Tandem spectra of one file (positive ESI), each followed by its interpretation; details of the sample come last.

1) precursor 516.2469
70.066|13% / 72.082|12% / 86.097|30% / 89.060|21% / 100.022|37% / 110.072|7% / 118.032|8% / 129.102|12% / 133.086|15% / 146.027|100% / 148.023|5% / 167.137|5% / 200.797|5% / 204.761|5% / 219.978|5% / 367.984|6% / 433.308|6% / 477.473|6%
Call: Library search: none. Formula: undetermined. Fragments with one fitting formula: 133.086 C6H13O3+, 129.102 C6H13N2O+, 110.072 C5H8N3+, 89.060 C4H9O2+, 86.097 C5H12N+. Observed at 2.5 min.

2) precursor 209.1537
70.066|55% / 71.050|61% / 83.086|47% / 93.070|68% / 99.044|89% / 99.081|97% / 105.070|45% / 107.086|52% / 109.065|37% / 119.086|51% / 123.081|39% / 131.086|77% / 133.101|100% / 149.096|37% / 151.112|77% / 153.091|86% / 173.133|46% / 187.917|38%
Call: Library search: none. Formula: undetermined. Precursor loses 2 H2O to 173.133, C4H8 to 153.091. Fragments with one fitting formula: 151.112 C10H15O+, 149.096 C10H13O+, 133.101 C10H13+, 123.081 C8H11O+, 119.086 C9H11+, 109.065 C7H9O+, 107.086 C8H11+, 105.070 C8H9+, 99.081 C6H11O+, 99.044 C5H7O2+, 93.070 C7H9+, 83.086 C6H11+. Observed at 2.5 min.

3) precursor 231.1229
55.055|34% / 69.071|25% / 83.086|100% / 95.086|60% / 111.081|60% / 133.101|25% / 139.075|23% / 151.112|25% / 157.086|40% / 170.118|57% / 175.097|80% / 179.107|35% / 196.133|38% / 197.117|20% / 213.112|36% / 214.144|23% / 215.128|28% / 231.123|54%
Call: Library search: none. Formula: undetermined. Precursor loses H2O to 213.112, C6H10O5 to 69.071. Fragments with one fitting formula: 170.118 C9H16NO2+, 157.086 C8H13O3+, 151.112 C10H15O+, 111.081 C7H11O+, 95.086 C7H11+, 83.086 C6H11+. Observed at 2.5 min.

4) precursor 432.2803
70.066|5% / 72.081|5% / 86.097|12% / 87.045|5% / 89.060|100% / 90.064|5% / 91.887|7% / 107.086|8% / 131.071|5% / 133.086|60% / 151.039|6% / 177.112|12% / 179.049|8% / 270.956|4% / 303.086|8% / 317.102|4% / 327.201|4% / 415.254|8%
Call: [M+NH4]+ of C18H38O10, probably Nonaethylene glycol, OCCOCCOCCOCCOCCOCCOCCOCCOCCO. Estimated probability 0.83. Observed at 2.5 min.
Peaks:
  87.045: C4H7O2+
  89.060: C4H9O2+ from *CCOCCO
  107.086: C8H11+
  131.071: C6H11O3+
  133.086: C6H13O3+ from *CCOCCOCCO
  151.039: C8H7O3+
  177.112: C8H17O4+ from *CCOCCOCCOCCO
  415.254: C18H39O10+ (loss of NH3)
Ranked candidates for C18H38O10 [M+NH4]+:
  0.83 Nonaethylene glycol, OCCOCCOCCOCCOCCOCCOCCOCCOCCO
  0.17 not listed

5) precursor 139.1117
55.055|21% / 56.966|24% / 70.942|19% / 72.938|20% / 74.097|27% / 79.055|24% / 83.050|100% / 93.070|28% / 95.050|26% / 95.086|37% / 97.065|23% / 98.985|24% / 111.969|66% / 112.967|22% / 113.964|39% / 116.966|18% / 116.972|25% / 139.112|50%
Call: Likely formula C9H14O ([M+H]+, ion C9H15O+). Observed at 2.5 min.

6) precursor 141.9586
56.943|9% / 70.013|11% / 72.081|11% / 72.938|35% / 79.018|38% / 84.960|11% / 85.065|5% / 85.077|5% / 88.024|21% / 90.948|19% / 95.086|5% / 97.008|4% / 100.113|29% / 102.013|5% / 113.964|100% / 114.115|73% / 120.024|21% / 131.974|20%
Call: Reads as iron adduct ion (FeC3H4NO2+). Estimated probability 0.97. Observed at 2.5 min.

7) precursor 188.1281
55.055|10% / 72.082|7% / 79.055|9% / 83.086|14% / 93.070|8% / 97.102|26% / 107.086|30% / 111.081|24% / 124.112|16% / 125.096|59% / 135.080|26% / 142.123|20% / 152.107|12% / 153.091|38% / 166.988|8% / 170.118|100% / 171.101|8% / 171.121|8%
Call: Tentatively 9-amino-9-oxononanoic acid, NC(=O)CCCCCCCC(=O)O (C9H17NO3, [M+H]+). Likely class: Fatty Acyls. Estimated probability 0.51. Observed at 2.5 min.
Peaks:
  55.055: C4H7+
  72.082: C4H10N+
  79.055: C6H7+
  83.086: C6H11+
  93.070: C7H9+ (loss of C2H9NO3)
  97.102: C7H13+ (loss of C2H5NO3)
  107.086: C8H11+ (loss of CH7NO3)
  111.081: C7H11O+ (loss of C2H7NO2)
  124.112: C8H14N+ (loss of CH2O2 + H2O)
  125.096: C8H13O+ (loss of CH5NO2)
  135.080: C9H11O+ (loss of 2 H2O + NH3)
  142.123: C8H16NO+ (loss of CH2O2)
  152.107: C9H14NO+ (loss of 2 H2O)
  153.091: C9H13O2+ (loss of H2O + NH3)
  170.118: C9H16NO2+ (loss of H2O)
  171.101: C9H15O3+ (loss of NH3)
Ranked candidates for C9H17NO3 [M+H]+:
  0.51 9-amino-9-oxononanoic acid, NC(=O)CCCCCCCC(=O)O
  0.07 8-amino-7-oxononanoic acid, CC(N)C(=O)CCCCCC(=O)O
  0.05 8-amino-2-methyl-8-oxooctanoic acid, CC(CCCCCC(N)=O)C(=O)O
  0.37 not listed

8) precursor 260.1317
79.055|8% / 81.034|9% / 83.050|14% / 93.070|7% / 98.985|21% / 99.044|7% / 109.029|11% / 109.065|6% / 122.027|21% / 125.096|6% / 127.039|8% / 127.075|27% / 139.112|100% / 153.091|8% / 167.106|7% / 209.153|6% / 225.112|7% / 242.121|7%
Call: Likely formula C12H21NO3S ([M+H]+, ion C12H22NO3S+). Likely class: Carboxylic acids and derivatives. Estimated probability 0.78. Observed at 2.5 min.
Peaks:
  79.055: C6H7+
  81.034: C5H5O+
  83.050: C5H7O+
  93.070: C7H9+
  99.044: C5H7O2+
  109.029: C6H5O2+
  109.065: C7H9O+
  122.027: C3H8NO2S+
  125.096: C8H13O+
  127.039: C6H7O3+
  127.075: C7H11O2+
  139.112: C9H15O+
  153.091: C9H13O2+
  167.106: C10H15O2+ (loss of C2H7NOS)
  242.121: C12H20NO2S+ (loss of H2O)

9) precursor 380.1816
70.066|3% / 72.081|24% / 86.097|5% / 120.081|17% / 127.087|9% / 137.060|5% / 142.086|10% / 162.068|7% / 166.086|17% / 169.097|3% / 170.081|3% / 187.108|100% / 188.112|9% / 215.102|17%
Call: [M+H]+ of C18H25N3O6; a weak lead is Asp-Val-Phe, CC(C)C(NC(=O)C(N)CC(=O)O)C(=O)NC(Cc1ccccc1)C(=O)O or something close to it. Likely class: Polypeptides. Estimated probability 0.67. Observed at 2.5 min.
Peaks:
  72.081: C4H10N+
  86.097: C5H12N+
  120.081: C8H10N+
  127.087: C6H11N2O+
  137.060: C8H9O2+
  142.086: C7H12NO2+
  166.086: C9H12NO2+
  187.108: C8H15N2O3+
  215.102: C9H15N2O4+
Ranked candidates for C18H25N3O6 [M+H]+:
  0.67 Asp-Val-Phe, CC(C)C(NC(=O)C(N)CC(=O)O)C(=O)NC(Cc1ccccc1)C(=O)O
  0.33 not listed

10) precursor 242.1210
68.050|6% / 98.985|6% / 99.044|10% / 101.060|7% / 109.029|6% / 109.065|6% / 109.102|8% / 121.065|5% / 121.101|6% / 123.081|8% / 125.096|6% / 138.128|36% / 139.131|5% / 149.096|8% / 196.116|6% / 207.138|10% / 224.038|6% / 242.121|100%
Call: Ion formula probably C12H20NO2S+. Estimated probability 0.63. Observed at 2.5 min.
Peaks:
  68.050: C4H6N+
  99.044: C5H7O2+
  101.060: C5H9O2+
  109.029: C6H5O2+
  109.065: C7H9O+
  109.102: C8H13+
  121.065: C8H9O+
  121.101: C9H13+
  123.081: C8H11O+
  125.096: C8H13O+
  138.128: C9H16N+
  149.096: C10H13O+ (loss of C2H7NOS)
  196.116: C11H18NS+ (loss of CH2O2)
  242.121: precursor

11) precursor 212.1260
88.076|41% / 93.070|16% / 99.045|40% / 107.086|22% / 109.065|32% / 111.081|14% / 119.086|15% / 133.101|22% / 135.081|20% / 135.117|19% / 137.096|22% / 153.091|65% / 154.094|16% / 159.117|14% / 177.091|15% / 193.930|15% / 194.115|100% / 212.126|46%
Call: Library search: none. Candidate ion formulas, none certain: C9H19NNaO3+ (63% of fragment height). Precursor loses H2O to 194.115. Fragments with one fitting formula: 88.076 C4H10NO+. Observed at 2.5 min.

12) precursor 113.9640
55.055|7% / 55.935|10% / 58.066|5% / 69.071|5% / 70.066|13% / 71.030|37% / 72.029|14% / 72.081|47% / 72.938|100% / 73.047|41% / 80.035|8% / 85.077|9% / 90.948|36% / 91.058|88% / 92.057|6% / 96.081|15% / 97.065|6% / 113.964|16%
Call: Reads as iron adduct ion (FeC2H4NO+). A better scan would help confirm this. Estimated probability 0.95. Observed at 2.6 min.

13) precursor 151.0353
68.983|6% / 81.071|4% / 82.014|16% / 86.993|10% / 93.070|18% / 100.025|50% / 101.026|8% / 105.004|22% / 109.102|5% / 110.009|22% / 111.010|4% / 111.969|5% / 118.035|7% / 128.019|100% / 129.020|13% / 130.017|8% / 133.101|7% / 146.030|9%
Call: Reads as magnesium adduct ion (MgC5H7N2O2+). Estimated probability 0.79. Observed at 2.6 min.

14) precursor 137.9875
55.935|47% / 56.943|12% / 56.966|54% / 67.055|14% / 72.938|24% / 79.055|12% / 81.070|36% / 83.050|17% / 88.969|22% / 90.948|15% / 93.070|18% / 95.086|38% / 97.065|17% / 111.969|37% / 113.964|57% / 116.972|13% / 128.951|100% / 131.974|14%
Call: Likely inorganic or metal-containing ion. Estimated probability 0.80. Observed at 2.6 min.

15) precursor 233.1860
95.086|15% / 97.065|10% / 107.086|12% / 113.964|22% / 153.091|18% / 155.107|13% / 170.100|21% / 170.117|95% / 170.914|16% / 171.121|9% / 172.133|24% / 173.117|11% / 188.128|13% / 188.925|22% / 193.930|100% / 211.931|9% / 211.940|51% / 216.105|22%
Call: Ion formula probably C11H25N2O3+. Another ion of the same compound would help confirm this. Much of the strong signal is not assigned to this ion. Observed at 2.6 min.

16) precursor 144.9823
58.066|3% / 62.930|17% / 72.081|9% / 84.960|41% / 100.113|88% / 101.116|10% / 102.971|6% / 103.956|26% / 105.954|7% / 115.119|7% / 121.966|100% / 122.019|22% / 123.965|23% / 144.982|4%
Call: Likely inorganic or metal-containing ion. Estimated probability 0.80. Observed at 2.6 min.

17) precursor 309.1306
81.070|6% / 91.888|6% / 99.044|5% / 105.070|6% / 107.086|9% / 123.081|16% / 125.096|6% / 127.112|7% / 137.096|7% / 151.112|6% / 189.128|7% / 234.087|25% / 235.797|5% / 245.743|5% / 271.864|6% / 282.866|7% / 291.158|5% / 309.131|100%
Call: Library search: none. Formula: undetermined. Fragments with one fitting formula: 151.112 C10H15O+, 137.096 C9H13O+, 127.112 C8H15O+, 125.096 C8H13O+, 123.081 C8H11O+, 107.086 C8H11+, 105.070 C8H9+, 99.044 C5H7O2+, 81.070 C6H9+. Observed at 2.6 min.

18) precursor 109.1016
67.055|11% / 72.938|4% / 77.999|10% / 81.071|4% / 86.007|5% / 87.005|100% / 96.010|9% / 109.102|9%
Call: The ion is C8H13+. A better scan would help confirm this. Much of the strong signal is not assigned to this ion. Observed at 2.6 min.

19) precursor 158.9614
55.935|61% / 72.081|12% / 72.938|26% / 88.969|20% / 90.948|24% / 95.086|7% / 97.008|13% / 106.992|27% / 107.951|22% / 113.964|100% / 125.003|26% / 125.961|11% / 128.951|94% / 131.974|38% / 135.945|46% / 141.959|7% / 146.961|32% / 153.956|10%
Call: Likely inorganic or metal-containing ion. Estimated probability 0.80. Observed at 2.6 min.

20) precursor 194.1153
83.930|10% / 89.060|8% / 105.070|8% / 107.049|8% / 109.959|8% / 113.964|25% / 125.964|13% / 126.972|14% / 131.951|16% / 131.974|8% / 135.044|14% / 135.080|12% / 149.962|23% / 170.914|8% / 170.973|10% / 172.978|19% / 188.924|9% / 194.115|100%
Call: Likely inorganic or metal-containing ion. A better scan would help confirm this. Estimated probability 0.78. Observed at 2.7 min.

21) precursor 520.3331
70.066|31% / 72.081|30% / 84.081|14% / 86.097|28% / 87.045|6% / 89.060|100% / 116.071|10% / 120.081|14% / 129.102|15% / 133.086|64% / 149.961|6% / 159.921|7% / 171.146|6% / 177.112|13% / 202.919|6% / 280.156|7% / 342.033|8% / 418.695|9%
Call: Ion formula probably C22H50NO12+. Likely class: Organooxygen compounds. Estimated probability 0.81. Observed at 2.7 min.
Peaks:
  87.045: C4H7O2+
  89.060: C4H9O2+
  133.086: C6H13O3+
  177.112: C8H17O4+

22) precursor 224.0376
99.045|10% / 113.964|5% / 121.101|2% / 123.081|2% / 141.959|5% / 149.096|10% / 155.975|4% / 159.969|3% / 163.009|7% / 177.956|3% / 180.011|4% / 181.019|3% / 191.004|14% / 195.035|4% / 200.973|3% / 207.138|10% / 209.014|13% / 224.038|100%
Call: Likely formula C10H9NO3S ([M+H]+, ion C10H10NO3S+). Estimated probability 0.85. Observed at 2.7 min.
Peaks:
  99.045: C5H7O2+
  113.964: C3NO2S+
  163.009: C8H5NOS+•
  180.011: C8H6NO2S+ (loss of C2H4O)
  181.019: C8H7NO2S+•
  191.004: C9H5NO2S+•
  195.035: C9H9NO2S+•
  209.014: C9H7NO3S+•
  224.038: precursor

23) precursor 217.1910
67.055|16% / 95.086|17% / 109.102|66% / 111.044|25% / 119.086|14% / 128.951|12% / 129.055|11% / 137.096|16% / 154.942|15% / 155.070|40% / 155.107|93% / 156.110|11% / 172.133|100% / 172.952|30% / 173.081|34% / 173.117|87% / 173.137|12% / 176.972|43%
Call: The ion at 109.102 would be the monomer if this is a proton-bound dimer. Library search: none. Formula: undetermined. Precursor loses C2H7N to 172.133. Fragments with one fitting formula: 172.133 C9H18NO2+. Observed at 2.7 min.

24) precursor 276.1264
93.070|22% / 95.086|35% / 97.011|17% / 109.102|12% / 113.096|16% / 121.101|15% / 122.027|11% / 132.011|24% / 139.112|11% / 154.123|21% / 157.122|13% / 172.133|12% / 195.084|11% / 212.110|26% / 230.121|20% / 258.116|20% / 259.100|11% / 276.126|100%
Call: Tentatively 2-(7-carboxyheptyl)-1,3-thiazolidine-4-carboxylic acid, O=C(O)CCCCCCCC1NC(C(=O)O)CS1 (C12H21NO4S, [M+H]+). Likely class: Carboxylic acids and derivatives. Estimated probability 0.66. Observed at 2.7 min.
Peaks:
  93.070: C7H9+
  95.086: C7H11+
  97.011: C5H5S+
  109.102: C8H13+
  113.096: C7H13O+
  121.101: C9H13+
  122.027: C3H8NO2S+
  132.011: C4H6NO2S+
  139.112: C9H15O+
  154.123: C9H16NO+
  157.122: C9H17O2+
  172.133: C9H18NO2+
  195.084: C11H15OS+ (loss of CH7NO3)
  212.110: C11H18NOS+ (loss of CH2O2 + H2O)
  230.121: C11H20NO2S+ (loss of CH2O2)
  258.116: C12H20NO3S+ (loss of H2O)
  259.100: C12H19O4S+ (loss of NH3)
  276.126: precursor
Ranked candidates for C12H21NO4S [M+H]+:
  0.66 2-(7-carboxyheptyl)-1,3-thiazolidine-4-carboxylic acid, O=C(O)CCCCCCCC1NC(C(=O)O)CS1
  0.34 not listed

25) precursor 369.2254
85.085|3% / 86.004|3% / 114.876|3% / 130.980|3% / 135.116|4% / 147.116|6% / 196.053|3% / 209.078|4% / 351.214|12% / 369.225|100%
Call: Ion formula probably C18H34NaO6+. A better scan would help confirm this. Estimated probability 0.80. Observed at 2.7 min.
Peaks:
  135.116: C10H15+
  147.116: C11H15+
  209.078: C9H14NaO4+
  351.214: C18H32NaO5+ (loss of H2O)
  369.225: precursor
Ranked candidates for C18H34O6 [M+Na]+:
  0.29 Sorbitan monolaurate, CCCCCCCCCCCC(=O)OCC(O)C1OCC(O)C1O
  0.71 not listed

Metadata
Organism: Homo sapiens
Mass spectrometer: Q Exactive
Study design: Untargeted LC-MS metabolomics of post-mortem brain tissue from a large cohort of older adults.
Run details: material: brain tissue
Title: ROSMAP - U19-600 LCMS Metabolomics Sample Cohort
Tags: brain
